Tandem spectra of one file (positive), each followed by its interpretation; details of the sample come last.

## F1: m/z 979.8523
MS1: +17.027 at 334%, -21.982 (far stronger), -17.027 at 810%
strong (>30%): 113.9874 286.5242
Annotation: Best ion formula, uncertain: C63H112NO6+. What was isolated is the M+1 isotope of that ion. Eluted at 1251 s. CE 30.

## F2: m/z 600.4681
strong (>30%): 89.0597 [C4H9O2+] 133.0862 [C6H13O3+]
medium (5-30%): 68.2483 365.9182 168.6159 106.2131 232.5405 73.5526 104.7836
Annotation: [M+NH4]+ of C30H62O10; probably Polidocanol, CCCCCCCCCCCCOCCOCCOCCOCCOCCOCCOCCOCCOCCO or a near isomer. Class: Organooxygen compounds. Confidence 0.81. Eluted at 1254 s. CE 30.
Candidates for C30H62O10 [M+NH4]+, with the chance of each: Polidocanol, CCCCCCCCCCCCOCCOCCOCCOCCOCCOCCOCCOCCOCCO 38%; other 62%

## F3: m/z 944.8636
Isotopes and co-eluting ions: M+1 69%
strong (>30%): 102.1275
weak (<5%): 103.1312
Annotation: Best ion formula, uncertain: C60H114NO6+. Confidence 0.65. Eluted at 1253 s. CE 30.

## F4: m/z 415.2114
strong (>30%): 119.0856 [C9H11+]
medium (5-30%): 102.1268 83.0869 350.9179
Annotation: Best ion formula, uncertain: C24H31O6+. Confidence 0.63. Eluted at 1251 s. CE 30.
Candidates, with the chance of each: Schizandrin, COc1cc2c(c(OC)c1OC)-c1c(cc(OC)c(OC)c1OC)CC(C)(O)C(C)C2 as [M+H-H2O]+ 26%; Dimethyldibenzylidene sorbitol, Cc1ccc(C2OC3COC(c4ccc(C)c(C)c4)OC3C(C(O)CO)O2)cc1C as [M+H]+ 4%; other 70%

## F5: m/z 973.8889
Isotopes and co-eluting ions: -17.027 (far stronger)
strong (>30%): 102.1274 [C6H16N+]
medium (5-30%): 103.1313 757.3629 108.8448 561.8560 262.1508 123.8855 194.0023
Annotation: Best ion formula, uncertain: C61H117N2O6+. Another ion of the same compound would help confirm this. Confidence 0.83. Eluted at 1252 s. CE 30.

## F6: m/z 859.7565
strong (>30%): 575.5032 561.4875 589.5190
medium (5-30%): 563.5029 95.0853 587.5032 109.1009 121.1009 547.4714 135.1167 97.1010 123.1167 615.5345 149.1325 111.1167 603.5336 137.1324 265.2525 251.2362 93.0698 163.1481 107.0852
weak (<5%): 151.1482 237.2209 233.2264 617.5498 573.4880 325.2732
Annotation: Best ion formula, uncertain: C54H100NO6+. Eluted at 1254 s. CE 30.

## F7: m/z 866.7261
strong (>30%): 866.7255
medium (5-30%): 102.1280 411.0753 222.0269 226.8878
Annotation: Best ion formula, uncertain: C54H98NaO6+. What was isolated is the M+1 isotope of that ion. The spectrum may be mixed. Eluted at 1254 s. CE 30.

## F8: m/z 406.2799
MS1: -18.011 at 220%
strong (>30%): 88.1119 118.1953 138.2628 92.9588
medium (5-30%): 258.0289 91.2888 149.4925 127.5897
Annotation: Best ion formula, uncertain: C20H40NO7+. This scan alone may not settle the call. Much of the strong signal is not assigned to this ion. Eluted at 1252 s. CE 30.

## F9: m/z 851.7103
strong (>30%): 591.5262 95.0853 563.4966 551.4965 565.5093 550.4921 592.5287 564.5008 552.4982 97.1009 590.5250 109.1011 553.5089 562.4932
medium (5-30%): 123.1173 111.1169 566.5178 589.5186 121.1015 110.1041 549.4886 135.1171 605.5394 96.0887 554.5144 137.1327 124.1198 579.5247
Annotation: Best ion formula, uncertain: C53H96NaO6+. This scan alone may not settle the call. The spectrum may be mixed. Eluted at 1252 s. CE 30.

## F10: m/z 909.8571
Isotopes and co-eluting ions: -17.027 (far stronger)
strong (>30%): 591.5348
medium (5-30%): 201.1635 [C15H21+] 95.0853 [C7H11+] 131.0853 [C10H11+] 109.1010 [C8H13+] 119.0852 [C9H11+] 341.3051 [C21H41O3+] 145.1008 [C11H13+] 325.2733 [C20H37O3+] 121.1008 [C9H13+] 117.0698 [C9H9+] 625.5179 135.1170 [C10H15+] 609.4886 159.1167 [C12H15+] 267.2106 [C20H27+] 285.2207 [C20H29O+] 105.0696 [C8H9+] 123.1167 [C9H15+] 133.1009 [C10H13+] 173.1321 [C13H17+] 97.1011 [C7H13+] 313.2740 [C19H37O3+] 107.0853 [C8H11+] 147.1170 [C11H15+] 185.1316 [C14H17+] 187.1480 [C14H19+] 597.4856
Annotation: Best ion formula, uncertain: C56H113N2O6+. Another ion of the same compound would help confirm this. Confidence 0.73. Eluted at 1254 s. CE 30.

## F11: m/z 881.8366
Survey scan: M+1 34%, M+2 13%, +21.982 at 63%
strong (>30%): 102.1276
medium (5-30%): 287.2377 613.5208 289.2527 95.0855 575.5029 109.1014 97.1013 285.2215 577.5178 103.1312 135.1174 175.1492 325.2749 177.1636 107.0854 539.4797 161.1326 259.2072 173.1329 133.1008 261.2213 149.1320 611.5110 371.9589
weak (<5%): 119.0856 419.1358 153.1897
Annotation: Best ion formula, uncertain: C55H110NO6+. What was isolated is the M+1 isotope of that ion. Confidence 0.84. Eluted at 1252 s. CE 30.

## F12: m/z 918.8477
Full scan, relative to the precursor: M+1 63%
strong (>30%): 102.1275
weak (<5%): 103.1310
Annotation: Best ion formula, uncertain: C58H112NO6+. Confidence 0.71. Eluted at 1253 s. CE 30.

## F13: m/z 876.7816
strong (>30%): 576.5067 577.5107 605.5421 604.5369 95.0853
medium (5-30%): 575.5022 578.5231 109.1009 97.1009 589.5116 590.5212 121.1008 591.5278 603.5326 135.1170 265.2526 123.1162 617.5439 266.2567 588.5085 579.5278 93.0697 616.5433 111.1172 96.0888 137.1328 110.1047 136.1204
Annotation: Small ions: 135.1170 C10H15+, 123.1162 C9H15+, 121.1008 C9H13+, 109.1009 C8H13+, 97.1009 C7H13+, 95.0853 C7H11+, 93.0697 C7H9+. No confident formula. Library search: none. Eluted at 1253 s. CE 30.

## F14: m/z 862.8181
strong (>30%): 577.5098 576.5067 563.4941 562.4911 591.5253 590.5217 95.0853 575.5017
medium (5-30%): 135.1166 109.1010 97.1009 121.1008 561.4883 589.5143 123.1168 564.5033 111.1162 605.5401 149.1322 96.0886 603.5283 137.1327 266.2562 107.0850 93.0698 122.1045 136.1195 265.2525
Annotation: Small ions: 149.1322 C11H17+, 137.1327 C10H17+, 135.1166 C10H15+, 123.1168 C9H15+, 121.1008 C9H13+, 111.1162 C8H15+, 109.1010 C8H13+, 107.0850 C8H11+, 97.1009 C7H13+, 95.0853 C7H11+, 93.0698 C7H9+. No confident formula. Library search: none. Eluted at 1252 s. CE 30.

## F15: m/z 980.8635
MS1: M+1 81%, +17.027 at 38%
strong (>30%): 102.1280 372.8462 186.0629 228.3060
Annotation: Best ion formula, uncertain: C63H114NO6+. Much of the strong signal is not assigned to this ion. Eluted at 1252 s. CE 30.

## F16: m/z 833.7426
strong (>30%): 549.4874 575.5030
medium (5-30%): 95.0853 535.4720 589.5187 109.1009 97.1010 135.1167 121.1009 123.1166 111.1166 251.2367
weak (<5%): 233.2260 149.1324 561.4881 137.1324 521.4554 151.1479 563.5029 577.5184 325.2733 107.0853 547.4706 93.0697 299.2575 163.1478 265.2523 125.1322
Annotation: Best ion formula, uncertain: C52H98NO6+. Eluted at 1254 s. CE 30.

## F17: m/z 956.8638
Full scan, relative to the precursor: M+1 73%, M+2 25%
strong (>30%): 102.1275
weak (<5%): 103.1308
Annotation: Best ion formula, uncertain: C61H114NO6+. Confidence 0.82. Eluted at 1251 s. CE 30.

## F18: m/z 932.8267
strong (>30%): 102.1275 [C6H16N+]
medium (5-30%): 103.1311
weak (<5%): 265.2764 526.7885 101.0236 683.2607 182.9083
Annotation: Best ion formula, uncertain: C58H110NO7+. Another ion of the same compound would help confirm this. Confidence 0.64. Eluted at 1251 s. CE 30.

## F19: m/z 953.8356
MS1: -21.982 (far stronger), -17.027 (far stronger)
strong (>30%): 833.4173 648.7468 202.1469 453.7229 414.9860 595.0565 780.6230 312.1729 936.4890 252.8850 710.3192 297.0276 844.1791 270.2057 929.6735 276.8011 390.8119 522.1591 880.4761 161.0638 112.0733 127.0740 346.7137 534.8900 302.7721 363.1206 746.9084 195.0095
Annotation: Ion formula C61H110NO6+; adduct and structure open. What was isolated is the M+1 isotope of that ion. Eluted at 1252 s. CE 30.

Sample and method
Organism or sample type: Caenorhabditis elegans
Mass spectrometer: Thermo Orbitrap ID-X Tribrid
Material: whole worms (day 1 adults)
Medium: NGM plates with OP50, 51 mM NaCl
Time: day 1 adult
Genotype: wild type
Method: positive mode lipidomics, C18
This injection: sample source: C.Elegans tissue
Study: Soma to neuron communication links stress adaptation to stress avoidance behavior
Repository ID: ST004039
